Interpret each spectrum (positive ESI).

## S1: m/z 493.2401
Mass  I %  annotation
57.0703  2.6
67.0545  2.6
69.0702  4.1  C5H9+
81.0700  4.9  C6H9+
83.0855  5.5  C6H11+
93.0698  2.7
95.0854  6.1  C7H11+
97.1011  8.4  C7H13+
107.0855  4.3  C8H11+
109.1011  4.2  C8H13+
121.1010  2.7
125.0960  9.2  C8H13O+
133.1011  3.2  C10H13+
135.1167  2.8  C10H15+
163.1116  3.1  C11H15O+
189.1121  6.3  C9H17O4+
211.0940  3.3  C9H16NaO4+
227.1273  4.7  C12H19O4+
245.1379  4.7  C12H21O5+
245.2259  2.8  C18H29+
249.1094  68.9  C12H18NaO4+
250.1125  4.0
263.2366  3.9  C18H31O+
267.1199  3.9  C12H20NaO5+
281.2471  3.7  C18H33O2+
299.2573  5.1  C18H35O3+
305.1351  24.0  C15H22NaO5+
493.2398  100.0  C24H38NaO9+ (precursor)
Interpretation: C24H38NaO9+; most likely C24H38O9 as [M+Na]+. No structure assigned. Confidence 0.83. It comes off at 207 s.

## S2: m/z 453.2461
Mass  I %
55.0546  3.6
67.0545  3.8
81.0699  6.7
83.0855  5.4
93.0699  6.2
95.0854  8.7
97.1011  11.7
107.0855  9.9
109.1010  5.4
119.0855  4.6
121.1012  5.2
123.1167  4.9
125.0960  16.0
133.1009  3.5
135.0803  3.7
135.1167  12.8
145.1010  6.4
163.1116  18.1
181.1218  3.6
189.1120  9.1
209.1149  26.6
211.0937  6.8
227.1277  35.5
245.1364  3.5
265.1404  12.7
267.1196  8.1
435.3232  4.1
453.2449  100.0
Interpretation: Possibly a dimer of the ion at 227.1277. Candidate ion formulas, none certain: C22H38NaO8+ (score 0.12, explains 100%). Fragments with one fitting formula: 163.1116 C11H15O+, 145.1010 C11H13+, 135.1167 C10H15+, 135.0803 C9H11O+, 133.1009 C10H13+, 125.0960 C8H13O+, 123.1167 C9H15+, 121.1012 C9H13+, 119.0855 C9H11+, 109.1010 C8H13+, 107.0855 C8H11+, 97.1011 C7H13+, 95.0854 C7H11+, 93.0699 C7H9+, 83.0855 C6H11+, 81.0699 C6H9+, 67.0545 C5H7+, 55.0546 C4H7+. It comes off at 208 s.

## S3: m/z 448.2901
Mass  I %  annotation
55.0546  7.7  C4H7+
67.0545  9.1  C5H7+
71.0494  5.4  C4H7O+
81.0700  18.1  C6H9+
83.0856  13.2  C6H11+
93.0699  10.8  C7H9+
95.0853  5.4  C7H11+
97.1011  25.9  C7H13+
107.0855  10.9  C8H11+
109.1012  7.6  C8H13+
111.0806  5.1  C7H11O+
123.1167  38.9  C9H15+
125.0960  46.3  C8H13O+
133.1010  17.9  C10H13+
135.0803  5.7  C9H11O+
151.1117  6.8  C10H15O+
153.0909  5.7  C9H13O2+
169.1221  5.5  C10H17O2+
171.1016  12.6  C9H15O3+
187.1328  33.5  C10H19O3+
189.1120  49.7  C9H17O4+
227.1277  80.1  C12H19O4+
243.1588  55.2  C13H23O4+
245.1381  100.0  C12H21O5+
246.1416  5.5
261.1463  6.5
413.2533  43.1  C22H37O7+ (H2O + NH3 lost)
414.2570  4.8
Interpretation: Tentative composition C22H42NO8+. It comes off at 208 s.

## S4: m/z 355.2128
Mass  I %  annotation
55.0547  2.9
67.0546  3.4
73.0286  19.5  C3H5O2+
79.0543  3.0
81.0700  5.4  C6H9+
83.0856  4.1  C6H11+
89.0597  21.7  C4H9O2+
93.0699  7.8  C7H9+
95.0855  5.0  C7H11+
97.1012  7.5  C7H13+
99.0804  2.8
105.0698  2.7
107.0855  77.6  C8H11+
108.0885  3.4
109.1010  3.9
111.0804  2.6
119.0852  3.7
121.1012  10.7  C9H13+
125.0961  12.9  C8H13O+
127.0753  2.7
133.0859  11.1  C6H13O3+
133.1006  2.9
135.0807  2.9
149.0961  14.3  C10H13O+
167.1066  100.0  C10H15O2+
168.1102  4.5
171.1015  2.8
189.1120  13.2  C9H17O4+
Interpretation: Tentative composition C19H31O6+. Confidence 0.64. It comes off at 208 s.

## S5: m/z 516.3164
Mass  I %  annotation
59.0496  34.8  C3H7O+
71.0494  38.1  C4H7O+
81.0699  53.0  C6H9+
83.0494  40.7  C5H7O+
93.0699  55.7  C7H9+
95.0490  33.4  C6H7O+
95.0854  45.1  C7H11+
99.0440  100.0  C5H7O2+
107.0855  57.2  C8H11+
109.0647  39.7  C7H9O+
109.1011  45.9  C8H13+
111.0803  39.7  C7H11O+
119.0853  33.2  C9H11+
121.1010  31.2  C9H13+
123.0804  40.0  C8H11O+
125.0962  82.3  C8H13O+
127.0751  30.7  C7H11O2+
133.1013  41.9  C10H13+
135.0805  31.8  C9H11O+
149.0960  50.2  C10H13O+
151.1121  34.0  C10H15O+
163.1115  31.4  C11H15O+
165.0910  30.6  C10H13O2+
167.1064  37.5  C10H15O2+
183.1019  37.6  C10H15O3+
227.1274  32.7  C12H19O4+
293.1742  60.6  C17H25O4+
481.2799  37.7  C26H41O8+ (H2O + NH3 lost)
Interpretation: Tentative composition C26H46NO9+. Confidence 0.51. It comes off at 209 s.
Candidates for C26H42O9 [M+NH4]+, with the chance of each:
  0.43 Pseudomonic acid D, CC(=CC(=O)OCCCCC=CCCC(=O)O)CC1OCC(CC2OC2C(C)C(C)O)C(O)C1O
  0.57 other

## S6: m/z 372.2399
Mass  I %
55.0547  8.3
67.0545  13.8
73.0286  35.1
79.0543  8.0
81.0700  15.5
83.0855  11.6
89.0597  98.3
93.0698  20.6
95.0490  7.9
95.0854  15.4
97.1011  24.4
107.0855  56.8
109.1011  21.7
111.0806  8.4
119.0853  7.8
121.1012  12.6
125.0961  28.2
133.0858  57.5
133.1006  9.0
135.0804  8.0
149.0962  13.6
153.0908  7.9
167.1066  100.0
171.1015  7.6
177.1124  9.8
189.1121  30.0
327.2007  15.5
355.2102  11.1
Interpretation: Fragments with one fitting formula: 171.1015 C9H15O3+, 149.0962 C10H13O+, 135.0804 C9H11O+, 133.1006 C10H13+, 133.0858 C6H13O3+, 125.0961 C8H13O+, 121.1012 C9H13+, 119.0853 C9H11+, 111.0806 C7H11O+, 109.1011 C8H13+, 107.0855 C8H11+, 97.1011 C7H13+, 95.0854 C7H11+, 95.0490 C6H7O+, 93.0698 C7H9+, 89.0597 C4H9O2+, 83.0855 C6H11+, 81.0700 C6H9+, 79.0543 C6H7+, 73.0286 C3H5O2+, 67.0545 C5H7+, 55.0547 C4H7+. Commonly read as 133.0858 (polyethylene glycol unit), 89.0597 (polyethylene glycol unit), though other structures fit. It comes off at 209 s.

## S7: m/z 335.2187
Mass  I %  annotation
71.0858  1.4  C5H11+
81.0699  2.6  C6H9+
85.0647  1.6  C5H9O+
93.0701  2.4  C7H9+
95.0852  2.7  C7H11+
99.0438  1.6  C5H7O2+
99.0801  1.5  C6H11O+
107.0853  2.4  C8H11+
109.0645  1.7  C7H9O+
109.1009  1.7  C8H13+
111.0806  2.0  C7H11O+
119.0854  2.2  C9H11+
121.1011  2.0  C9H13+
123.0801  2.0  C8H11O+
125.0958  2.1  C8H13O+
130.0650  4.2
131.0853  1.3  C10H11+
133.1008  1.8  C10H13+
135.0798  1.6  C9H11O+
137.0958  1.7  C9H13O+
145.1010  1.3  C11H13+
149.0959  1.5  C10H13O+
153.1273  1.3  C10H17O+
176.0706  9.3
211.0949  2.8  C9H16NaO4+
222.0753  1.8
317.2083  4.0  C18H30NaO3+ (H2O lost)
335.2184  100.0  C18H32NaO4+ (precursor)
Interpretation: C18H32NaO4+; most likely C18H32O4 as [M+Na]+. No structure assigned. This scan alone may not settle the call. Confidence 0.87. It comes off at 209 s.

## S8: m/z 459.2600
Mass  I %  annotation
59.0495  11.9  C3H7O+
71.0494  12.2  C4H7O+
73.0286  12.4  C3H5O2+
81.0700  16.8  C6H9+
83.0493  13.5  C5H7O+
85.0647  10.9  C5H9O+
89.0597  100.0  C4H9O2+
93.0698  16.4  C7H9+
95.0491  9.7  C6H7O+
95.0853  17.3  C7H11+
97.1012  16.8  C7H13+
99.0441  19.6  C5H7O2+
105.0697  9.2  C8H9+
107.0854  22.3  C8H11+
109.1011  19.0  C8H13+
111.0805  9.3  C7H11O+
123.0805  9.7  C8H11O+
125.0960  31.7  C8H13O+
133.0859  53.3  C6H13O3+
133.1013  26.0  C10H13+
135.0799  9.9  C9H11O+
151.1117  26.2  C10H15O+
177.1125  11.2  C8H17O4+
189.1120  17.4  C9H17O4+
227.1273  37.7  C12H19O4+
245.1381  12.5  C12H21O5+
253.1431  48.4  C14H21O4+
425.2538  12.7
Interpretation: Tentative composition C23H39O9+. This ion alone may not settle the call. Confidence 0.63. It comes off at 210 s.

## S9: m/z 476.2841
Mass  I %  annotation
59.0496  64.6  C3H7O+
71.0494  44.3  C4H7O+
81.0700  26.8  C6H9+
83.0492  26.6  C5H7O+
85.0649  21.1  C5H9O+
89.0597  100.0  C4H9O2+
93.0698  34.3  C7H9+
95.0857  30.0  C7H11+
97.0648  20.3  C6H9O+
97.1013  29.2  C7H13+
99.0440  90.4  C5H7O2+
101.0596  42.5  C5H9O2+
107.0854  43.2  C8H11+
109.1010  35.2  C8H13+
121.1011  22.8  C9H13+
123.0803  21.9  C8H11O+
125.0960  46.8  C8H13O+
133.0858  65.2  C6H13O3+
133.1009  39.4  C10H13+
137.0961  20.7  C9H13O+
151.1118  24.5  C10H15O+
165.0912  26.4  C10H13O2+
177.1122  20.2  C8H17O4+
183.1016  57.5  C10H15O3+
189.1120  19.9  C9H17O4+
227.1275  54.3  C12H19O4+
253.1428  55.5  C14H21O4+
441.2473  31.1  C23H37O8+ (H2O + NH3 lost)
Interpretation: C23H42NO9+; most likely C23H38O9 as [M+NH4]+. No structure assigned. Confidence 0.75. It comes off at 210 s.

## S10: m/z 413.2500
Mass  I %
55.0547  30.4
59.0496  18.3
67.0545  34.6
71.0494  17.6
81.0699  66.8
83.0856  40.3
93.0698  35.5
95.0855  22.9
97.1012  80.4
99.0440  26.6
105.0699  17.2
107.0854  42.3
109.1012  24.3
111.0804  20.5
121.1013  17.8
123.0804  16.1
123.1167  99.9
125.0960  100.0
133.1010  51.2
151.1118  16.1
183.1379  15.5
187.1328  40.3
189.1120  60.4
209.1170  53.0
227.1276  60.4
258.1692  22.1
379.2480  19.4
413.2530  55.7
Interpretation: Fragments with one fitting formula: 151.1118 C10H15O+, 133.1010 C10H13+, 125.0960 C8H13O+, 123.1167 C9H15+, 123.0804 C8H11O+, 121.1013 C9H13+, 111.0804 C7H11O+, 109.1012 C8H13+, 107.0854 C8H11+, 105.0699 C8H9+, 99.0440 C5H7O2+, 97.1012 C7H13+, 95.0855 C7H11+, 93.0698 C7H9+, 83.0856 C6H11+, 81.0699 C6H9+, 71.0494 C4H7O+, 67.0545 C5H7+, 59.0496 C3H7O+, 55.0547 C4H7+. It comes off at 211 s.

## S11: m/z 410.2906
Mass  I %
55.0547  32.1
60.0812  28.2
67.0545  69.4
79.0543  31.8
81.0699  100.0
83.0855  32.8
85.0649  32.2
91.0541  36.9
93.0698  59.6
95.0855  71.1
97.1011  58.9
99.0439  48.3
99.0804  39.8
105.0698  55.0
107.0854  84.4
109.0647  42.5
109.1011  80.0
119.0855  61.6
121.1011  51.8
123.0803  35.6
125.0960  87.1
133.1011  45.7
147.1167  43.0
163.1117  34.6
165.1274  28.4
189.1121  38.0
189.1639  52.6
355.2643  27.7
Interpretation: Candidate ion formulas, none certain: C23H40NO5+ (score 0.63, explains 100%). Assuming C23H40NO5+: peaks explained: 189.1639 C14H21+, 189.1121 C9H17O4+, 165.1274 C11H17O+, 163.1117 C11H15O+, 147.1167 C11H15+, 133.1011 C10H13+, 125.0960 C8H13O+, 123.0803 C8H11O+, 121.1011 C9H13+, 119.0855 C9H11+, 109.1011 C8H13+, 109.0647 C7H9O+, 107.0854 C8H11+, 105.0698 C8H9+, 99.0804 C6H11O+, 99.0439 C5H7O2+, 97.1011 C7H13+, 95.0855 C7H11+, 93.0698 C7H9+, 91.0541 C7H7+, 85.0649 C5H9O+, 83.0855 C6H11+, 81.0699 C6H9+, 79.0543 C6H7+, 67.0545 C5H7+, 55.0547 C4H7+. It comes off at 211 s.

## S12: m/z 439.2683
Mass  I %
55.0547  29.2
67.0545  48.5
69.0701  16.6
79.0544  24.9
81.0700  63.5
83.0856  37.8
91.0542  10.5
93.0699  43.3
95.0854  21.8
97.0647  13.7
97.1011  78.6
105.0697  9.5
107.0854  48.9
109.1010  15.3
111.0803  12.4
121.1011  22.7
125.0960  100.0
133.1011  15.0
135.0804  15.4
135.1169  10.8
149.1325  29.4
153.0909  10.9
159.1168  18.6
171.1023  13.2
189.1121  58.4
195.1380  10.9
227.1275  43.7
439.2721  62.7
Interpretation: Candidate ion formulas, none certain: C24H39O7+ (score 0.85, explains 100%). Assuming C24H39O7+: peaks explained: 227.1275 C12H19O4+, 195.1380 C12H19O2+, 189.1121 C9H17O4+, 171.1023 C9H15O3+, 159.1168 C12H15+, 153.0909 C9H13O2+, 149.1325 C11H17+, 135.1169 C10H15+, 135.0804 C9H11O+, 133.1011 C10H13+, 125.0960 C8H13O+, 121.1011 C9H13+, 111.0803 C7H11O+, 109.1010 C8H13+, 107.0854 C8H11+, 105.0697 C8H9+, 97.1011 C7H13+, 97.0647 C6H9O+, 95.0854 C7H11+, 93.0699 C7H9+, 91.0542 C7H7+, 83.0856 C6H11+, 81.0700 C6H9+, 79.0544 C6H7+, 69.0701 C5H9+, 67.0545 C5H7+, 55.0547 C4H7+. It comes off at 212 s.

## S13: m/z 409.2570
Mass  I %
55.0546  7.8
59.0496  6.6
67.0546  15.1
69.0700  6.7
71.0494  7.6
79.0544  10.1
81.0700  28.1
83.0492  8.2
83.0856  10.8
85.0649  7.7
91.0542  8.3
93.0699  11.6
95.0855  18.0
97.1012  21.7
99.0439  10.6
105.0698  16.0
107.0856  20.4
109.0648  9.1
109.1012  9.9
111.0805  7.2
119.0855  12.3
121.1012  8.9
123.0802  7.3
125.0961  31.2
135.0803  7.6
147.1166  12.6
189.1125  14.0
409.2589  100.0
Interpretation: Candidate ion formulas, none certain: C23H37O6+ (score 0.62, explains 100%). Assuming C23H37O6+: main product ions: 189.1125 C9H17O4+, 147.1166 C11H15+, 135.0803 C9H11O+, 125.0961 C8H13O+, 123.0802 C8H11O+, 121.1012 C9H13+, 119.0855 C9H11+, 111.0805 C7H11O+, 109.1012 C8H13+, 109.0648 C7H9O+, 107.0856 C8H11+, 105.0698 C8H9+, 99.0439 C5H7O2+, 97.1012 C7H13+, 95.0855 C7H11+, 93.0699 C7H9+, 91.0542 C7H7+, 85.0649 C5H9O+, 83.0856 C6H11+, 83.0492 C5H7O+, 81.0700 C6H9+, 79.0544 C6H7+, 71.0494 C4H7O+, 69.0700 C5H9+, 67.0546 C5H7+, 59.0496 C3H7O+, 55.0546 C4H7+. It comes off at 212 s.

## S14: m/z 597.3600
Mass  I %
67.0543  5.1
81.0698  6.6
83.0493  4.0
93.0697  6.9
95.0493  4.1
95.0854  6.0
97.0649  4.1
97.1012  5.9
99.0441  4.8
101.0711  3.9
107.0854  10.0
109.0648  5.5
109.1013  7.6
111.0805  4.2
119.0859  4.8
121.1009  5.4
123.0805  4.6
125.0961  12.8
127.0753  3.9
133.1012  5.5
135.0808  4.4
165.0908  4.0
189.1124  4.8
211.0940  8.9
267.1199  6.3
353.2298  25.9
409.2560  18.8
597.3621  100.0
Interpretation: Candidate ion formulas, none certain: C28H49N6O8+ (score 0.50, explains 100%); C36H53O5S+ (score 0.25, explains 95%). Top candidate: [M+H]+ of C28H48N6O8. Assuming C28H49N6O8+: peaks explained: 353.2298 C16H29N6O3+, 267.1199 C10H15N6O3+, 211.0940 C7H11N6O2+, 189.1124 C9H17O4+, 165.0908 C10H13O2+, 135.0808 C9H11O+, 133.1012 C10H13+, 127.0753 C7H11O2+, 125.0961 C8H13O+, 123.0805 C8H11O+, 121.1009 C9H13+, 119.0859 C9H11+, 111.0805 C7H11O+, 109.1013 C8H13+, 109.0648 C7H9O+, 107.0854 C8H11+, 101.0711 C4H9N2O+, 99.0441 C5H7O2+, 97.1012 C7H13+, 97.0649 C6H9O+, 95.0854 C7H11+, 95.0493 C6H7O+, 93.0697 C7H9+, 83.0493 C5H7O+, 81.0698 C6H9+, 67.0543 C5H7+. It comes off at 213 s.

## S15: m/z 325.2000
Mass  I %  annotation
55.0547  20.9  C4H7+
59.0496  32.2  C3H7O+
67.0546  25.0  C5H7+
71.0858  39.8  C5H11+
79.0544  22.5  C6H7+
81.0700  37.7  C6H9+
93.0698  45.0  C7H9+
95.0855  39.3  C7H11+
97.1012  30.8  C7H13+
99.0804  34.5  C6H11O+
105.0699  22.9  C8H9+
107.0854  61.2  C8H11+
109.1011  24.7  C8H13+
111.0803  30.2  C7H11O+
119.0854  24.4  C9H11+
121.0886  45.2
123.0803  37.0  C8H11O+
125.0961  44.3  C8H13O+
133.1010  21.0  C10H13+
137.0960  33.8  C9H13O+
149.0963  20.5  C10H13O+
163.1117  19.7  C11H15O+
165.0911  22.9  C10H13O2+
191.1065  100.0  C12H15O2+
203.1276  20.3  C10H19O4+
261.1851  21.1  C17H25O2+ (CH2O2 + H2O lost)
289.1788  62.9  C18H25O3+ (2 H2O lost)
307.1901  25.9  C18H27O4+ (H2O lost)
Interpretation: A weak lead: FA 18:4;O3, C18H28O5, [M+H]+. Confidence 0.56. It comes off at 213 s.

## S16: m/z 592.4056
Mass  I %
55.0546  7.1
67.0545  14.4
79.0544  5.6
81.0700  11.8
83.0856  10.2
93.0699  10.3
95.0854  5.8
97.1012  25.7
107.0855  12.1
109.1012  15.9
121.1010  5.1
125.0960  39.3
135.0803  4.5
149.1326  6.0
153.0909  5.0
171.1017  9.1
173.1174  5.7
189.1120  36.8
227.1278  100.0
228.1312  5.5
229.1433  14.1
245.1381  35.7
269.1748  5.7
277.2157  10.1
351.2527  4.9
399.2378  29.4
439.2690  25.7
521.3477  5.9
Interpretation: Fragments with one fitting formula: 173.1174 C9H17O3+, 171.1017 C9H15O3+, 149.1326 C11H17+, 125.0960 C8H13O+, 121.1010 C9H13+, 109.1012 C8H13+, 107.0855 C8H11+, 97.1012 C7H13+, 95.0854 C7H11+, 93.0699 C7H9+, 83.0856 C6H11+, 81.0700 C6H9+, 79.0544 C6H7+, 67.0545 C5H7+, 55.0546 C4H7+. It comes off at 214 s.

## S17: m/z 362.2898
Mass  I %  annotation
67.0545  38.2  C5H7+
69.0701  12.1  C5H9+
71.0858  26.0  C5H11+
81.0700  42.0  C6H9+
83.0856  21.5  C6H11+
93.0699  31.0  C7H9+
95.0855  30.1  C7H11+
97.1011  27.4  C7H13+
99.0804  27.2  C6H11O+
107.0855  28.7  C8H11+
109.1012  57.7  C8H13+
119.0854  12.5  C9H11+
121.1011  18.4  C9H13+
125.0960  44.2  C8H13O+
133.1010  16.3  C10H13+
135.1168  23.5  C10H15+
149.1325  36.4  C11H17+
151.1118  15.5  C10H15O+
155.1065  44.3  C9H15O2+
159.1168  17.8  C12H15+
173.1173  100.0  C9H17O3+
177.1272  14.4  C12H17O+
187.1328  59.8  C10H19O3+
195.1378  40.6  C12H19O2+
203.1276  34.1  C10H19O4+
227.1642  17.2
277.2155  52.5  C18H29O2+ (CH11NO3 lost)
309.2411  17.0  C19H33O3+ (2 H2O + NH3 lost)
Interpretation: C19H40NO5+; most likely C19H36O5 as [M+NH4]+. No structure assigned. Confidence 0.98. It comes off at 214 s.

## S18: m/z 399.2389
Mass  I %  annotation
55.0547  21.5  C4H7+
67.0545  70.1  C5H7+
69.0338  6.8  C4H5O+
73.0286  46.6  C3H5O2+
79.0543  8.0  C6H7+
81.0700  19.8  C6H9+
83.0856  24.2  C6H11+
89.0596  44.2  C4H9O2+
91.0541  9.0  C7H7+
93.0698  16.3  C7H9+
95.0855  16.8  C7H11+
97.1011  68.8  C7H13+
99.0438  8.0  C5H7O2+
107.0855  25.7  C8H11+
109.1011  100.0  C8H13+
111.0804  10.1  C7H11O+
119.0855  12.8  C9H11+
125.0960  90.4  C8H13O+
133.0858  25.0  C6H13O3+
135.0804  11.1  C9H11O+
137.0959  9.6  C9H13O+
153.0908  8.1  C9H13O2+
155.1065  15.1  C9H15O2+
171.1020  12.2  C9H15O3+
173.1173  24.4  C9H17O3+
189.1120  62.3  C9H17O4+
227.1276  55.2  C12H19O4+
399.2372  54.8  C21H35O7+ (precursor)
Interpretation: C21H35O7+; most likely C21H34O7 as [M+H]+. No structure assigned. Confidence 0.86. It comes off at 215 s.

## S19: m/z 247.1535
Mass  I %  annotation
57.0703  19.4  C4H9+
71.0130  18.9  C3H3O2+
89.0233  100.0  C3H5O3+
124.0869  3.7
145.0858  12.3  C7H13O3+
Interpretation: Tentatively dibutyl (s)-malate, CCCCOC(=O)CC(O)C(=O)OCCCC (C12H22O5, [M+H]+). Confidence 0.67. It comes off at 215 s.
Candidates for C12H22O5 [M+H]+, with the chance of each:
  0.67 dibutyl (s)-malate, CCCCOC(=O)CC(O)C(=O)OCCCC
  0.33 other

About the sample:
Source given for the study: environmental samples
Mass spectrometer: Q Exactive
Study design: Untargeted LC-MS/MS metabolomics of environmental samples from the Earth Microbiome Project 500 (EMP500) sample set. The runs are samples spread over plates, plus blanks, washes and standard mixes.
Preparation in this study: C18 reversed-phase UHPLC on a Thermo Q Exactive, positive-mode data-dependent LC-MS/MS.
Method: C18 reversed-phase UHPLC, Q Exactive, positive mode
Title: EMP 500 Metabolomics
Accession: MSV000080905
